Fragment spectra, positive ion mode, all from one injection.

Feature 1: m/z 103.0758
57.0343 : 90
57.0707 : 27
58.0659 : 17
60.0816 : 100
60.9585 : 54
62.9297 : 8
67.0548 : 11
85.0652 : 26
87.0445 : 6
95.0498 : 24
Likely formula C5H10O2 ([M+H]+, ion C5H11O2+). Collision energy 27.5.

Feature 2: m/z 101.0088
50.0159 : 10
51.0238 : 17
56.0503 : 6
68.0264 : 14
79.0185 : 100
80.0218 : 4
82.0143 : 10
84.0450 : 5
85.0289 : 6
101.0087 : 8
Unassigned. Collision energy 27.5.

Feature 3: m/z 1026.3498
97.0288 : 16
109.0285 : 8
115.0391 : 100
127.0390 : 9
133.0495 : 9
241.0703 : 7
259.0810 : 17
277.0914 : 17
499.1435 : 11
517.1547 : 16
Low-mass fragments fit 127.0390 C6H7O3+, 115.0391 C5H7O3+, 109.0285 C6H5O2+, 97.0288 C5H5O2+. Collision energy 27.5.

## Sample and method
Organism listed for the study: Clematis chinensis
MS platform: Q Exactive
Study: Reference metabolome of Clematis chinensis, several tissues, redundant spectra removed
